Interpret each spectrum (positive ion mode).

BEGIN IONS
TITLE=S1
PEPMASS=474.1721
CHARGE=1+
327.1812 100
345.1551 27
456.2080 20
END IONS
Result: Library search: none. Ranked ion formulas (unconfirmed): C22H29NNaO9+ (69% of fragment height). Elutes at 1900 s. Energy setting: 35.

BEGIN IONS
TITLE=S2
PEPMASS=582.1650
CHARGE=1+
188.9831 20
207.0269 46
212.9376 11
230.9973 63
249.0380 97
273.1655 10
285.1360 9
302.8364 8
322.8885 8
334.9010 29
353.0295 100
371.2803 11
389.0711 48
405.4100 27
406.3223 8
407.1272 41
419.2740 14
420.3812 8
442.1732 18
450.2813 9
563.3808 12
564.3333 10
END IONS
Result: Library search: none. Ranked ion formulas (unconfirmed): C26H34NO10P2+ (64% of fragment height). Elutes at 1903 s. Energy setting: 35.

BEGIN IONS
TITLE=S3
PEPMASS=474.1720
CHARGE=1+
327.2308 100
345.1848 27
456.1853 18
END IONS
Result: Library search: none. Ranked ion formulas (unconfirmed): C16H38NNaO7PS2+ (70% of fragment height). Under C16H38NNaO7PS2+: peaks explained: 345.1848 C14H34O5PS+, 327.2308 C15H36O5P+. Elutes at 1907 s. Energy setting: 35.

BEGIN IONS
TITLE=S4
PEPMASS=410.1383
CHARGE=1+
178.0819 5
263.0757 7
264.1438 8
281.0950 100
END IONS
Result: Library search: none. Ranked ion formulas (unconfirmed): C18H24N3O6S+ (85% of fragment height). The first would be C18H23N3O6S as [M+H]+. Under C18H24N3O6S+: fragments: 281.0950 C13H17N2O3S+, 178.0819 C5H12N3O4+. Mass differences fit C5H7NO3 to 281.0950. Elutes at 1909 s. Energy setting: 35.

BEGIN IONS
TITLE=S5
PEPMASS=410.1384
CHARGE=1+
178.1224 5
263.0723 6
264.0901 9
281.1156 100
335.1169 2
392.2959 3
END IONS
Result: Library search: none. Ranked ion formulas (unconfirmed): C18H24N3O6S+ (86% of fragment height). Elutes at 1911 s. Energy setting: 35.

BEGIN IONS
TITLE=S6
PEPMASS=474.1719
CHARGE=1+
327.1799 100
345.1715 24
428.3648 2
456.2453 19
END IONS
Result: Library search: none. Ranked ion formulas (unconfirmed): C22H29NNaO9+ (64% of fragment height). Elutes at 1912 s. Energy setting: 35.

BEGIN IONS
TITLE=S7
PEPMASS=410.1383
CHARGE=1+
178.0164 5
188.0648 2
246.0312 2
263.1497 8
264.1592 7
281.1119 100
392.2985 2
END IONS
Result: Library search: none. Ranked ion formulas (unconfirmed): C18H24N3O6S+ (94% of fragment height). The first would be C18H23N3O6S as [M+H]+. Under C18H24N3O6S+: assigned ions: 281.1119 C17H17N2S+, 264.1592 C15H22NO3+, 178.0164 C5H8NO4S+. Elutes at 1913 s. Energy setting: 35.

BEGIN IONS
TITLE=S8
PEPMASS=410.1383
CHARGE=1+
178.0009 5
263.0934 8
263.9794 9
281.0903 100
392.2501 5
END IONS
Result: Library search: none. Ranked ion formulas (unconfirmed): C18H24N3O6S+ (73% of fragment height). Elutes at 1916 s. Energy setting: 35.

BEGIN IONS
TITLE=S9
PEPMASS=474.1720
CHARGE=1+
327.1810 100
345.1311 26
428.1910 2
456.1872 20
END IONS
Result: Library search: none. Ranked ion formulas (unconfirmed): C22H29NNaO9+ (64% of fragment height). Mass differences fit C5H7NO3 to 345.1311. Elutes at 1925 s. Energy setting: 35.

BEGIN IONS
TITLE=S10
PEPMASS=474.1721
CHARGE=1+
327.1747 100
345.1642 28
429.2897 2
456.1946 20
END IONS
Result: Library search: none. Ranked ion formulas (unconfirmed): C28H28NO4S+ (65% of fragment height). Elutes at 1926 s. Energy setting: 35.

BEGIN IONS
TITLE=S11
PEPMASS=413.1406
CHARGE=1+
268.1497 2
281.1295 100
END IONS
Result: Ion formula probably C15H21N6O8+. This scan alone may not settle the call. Some main peaks are unassigned, so the spectrum may be mixed. Elutes at 1942 s. Energy setting: 35.

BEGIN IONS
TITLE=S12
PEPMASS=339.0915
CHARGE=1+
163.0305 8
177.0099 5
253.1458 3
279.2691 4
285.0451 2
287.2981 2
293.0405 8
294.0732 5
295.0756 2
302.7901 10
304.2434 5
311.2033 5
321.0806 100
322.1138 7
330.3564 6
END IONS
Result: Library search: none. Ranked ion formulas (unconfirmed): C18H21Cl2O2+ (35% of fragment height). Mass differences fit H2O to 321.0806. Elutes at 1942 s. Energy setting: 35.

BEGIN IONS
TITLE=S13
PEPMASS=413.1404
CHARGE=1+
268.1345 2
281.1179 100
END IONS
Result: Ion formula probably C15H21N6O8+. This scan alone may not settle the call. Elutes at 1943 s. Energy setting: 35.

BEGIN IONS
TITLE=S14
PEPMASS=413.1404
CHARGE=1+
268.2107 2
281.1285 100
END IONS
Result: Ion formula probably C15H21N6O8+. This scan alone may not settle the call. Elutes at 1945 s. Energy setting: 35.

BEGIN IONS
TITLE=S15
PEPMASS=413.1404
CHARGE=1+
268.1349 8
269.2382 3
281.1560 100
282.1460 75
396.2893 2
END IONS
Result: Ion formula probably C15H21N6O8+. This scan alone may not settle the call. Some main peaks are unassigned, so the spectrum may be mixed. Elutes at 1947 s. Energy setting: 35.

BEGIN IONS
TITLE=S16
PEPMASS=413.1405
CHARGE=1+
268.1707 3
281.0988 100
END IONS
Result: Tentatively N6-Threonylcarbamoyladenosine, CC(O)C(NC(=O)Nc1ncnc2c1ncn2C1OC(CO)C(O)C1O)C(=O)O (C15H20N6O8, [M+H]+). (p = 0.65). Elutes at 1948 s. Energy setting: 35.
Annotated peaks: 281.0988 C10H13N6O4+
Structure candidates for C15H20N6O8 [M+H]+, most likely first: N6-Threonylcarbamoyladenosine, CC(O)C(NC(=O)Nc1ncnc2c1ncn2C1OC(CO)C(O)C1O)C(=O)O 65%; none of these 35%

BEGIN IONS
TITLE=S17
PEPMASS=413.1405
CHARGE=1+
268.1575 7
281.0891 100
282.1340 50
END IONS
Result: Tentatively N6-Threonylcarbamoyladenosine, CC(O)C(NC(=O)Nc1ncnc2c1ncn2C1OC(CO)C(O)C1O)C(=O)O (C15H20N6O8, [M+H]+). This scan alone may not settle the call. (p = 0.61). Elutes at 1948 s. Energy setting: 35.
Structure candidates for C15H20N6O8 [M+H]+, most likely first: N6-Threonylcarbamoyladenosine, CC(O)C(NC(=O)Nc1ncnc2c1ncn2C1OC(CO)C(O)C1O)C(=O)O 61%; none of these 39%

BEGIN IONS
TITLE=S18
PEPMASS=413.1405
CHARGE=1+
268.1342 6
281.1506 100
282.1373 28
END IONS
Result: Tentatively N6-Threonylcarbamoyladenosine, CC(O)C(NC(=O)Nc1ncnc2c1ncn2C1OC(CO)C(O)C1O)C(=O)O (C15H20N6O8, [M+H]+). This scan alone may not settle the call. (p = 0.61). Elutes at 1950 s. Energy setting: 35.
Structure candidates for C15H20N6O8 [M+H]+, most likely first: N6-Threonylcarbamoyladenosine, CC(O)C(NC(=O)Nc1ncnc2c1ncn2C1OC(CO)C(O)C1O)C(=O)O 61%; none of these 39%

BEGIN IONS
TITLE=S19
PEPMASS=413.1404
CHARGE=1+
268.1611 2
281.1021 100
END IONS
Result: Tentatively N6-Threonylcarbamoyladenosine, CC(O)C(NC(=O)Nc1ncnc2c1ncn2C1OC(CO)C(O)C1O)C(=O)O (C15H20N6O8, [M+H]+). (p = 0.65). Elutes at 1952 s. Energy setting: 35.
Structure candidates for C15H20N6O8 [M+H]+, most likely first: N6-Threonylcarbamoyladenosine, CC(O)C(NC(=O)Nc1ncnc2c1ncn2C1OC(CO)C(O)C1O)C(=O)O 65%; none of these 35%

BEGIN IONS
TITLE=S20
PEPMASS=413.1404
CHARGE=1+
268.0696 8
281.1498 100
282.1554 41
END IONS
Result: Tentatively N6-Threonylcarbamoyladenosine, CC(O)C(NC(=O)Nc1ncnc2c1ncn2C1OC(CO)C(O)C1O)C(=O)O (C15H20N6O8, [M+H]+). This scan alone may not settle the call. (p = 0.61). Elutes at 1953 s. Energy setting: 35.
Structure candidates for C15H20N6O8 [M+H]+, most likely first: N6-Threonylcarbamoyladenosine, CC(O)C(NC(=O)Nc1ncnc2c1ncn2C1OC(CO)C(O)C1O)C(=O)O 61%; none of these 39%

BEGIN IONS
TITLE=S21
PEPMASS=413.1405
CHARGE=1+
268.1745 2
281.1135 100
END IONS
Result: Tentatively N6-Threonylcarbamoyladenosine, CC(O)C(NC(=O)Nc1ncnc2c1ncn2C1OC(CO)C(O)C1O)C(=O)O (C15H20N6O8, [M+H]+). This scan alone may not settle the call. (p = 0.61). Elutes at 1954 s. Energy setting: 35.
Structure candidates for C15H20N6O8 [M+H]+, most likely first: N6-Threonylcarbamoyladenosine, CC(O)C(NC(=O)Nc1ncnc2c1ncn2C1OC(CO)C(O)C1O)C(=O)O 61%; none of these 39%

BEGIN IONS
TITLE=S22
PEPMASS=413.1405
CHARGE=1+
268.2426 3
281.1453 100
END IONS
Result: Ion formula probably C15H21N6O8+. This scan alone may not settle the call. Elutes at 1956 s. Energy setting: 35.

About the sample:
Listed for the study as a whole: Petroselinum crispum, blank sample
Mass spectrometer: LTQ-FT (Thermo Fisher Scientific)
This injection: tissue: root; cultivar: Paramount; treatment: cultivation shelf grown, 34S labeled
Project: LC-MS analysis of parsley
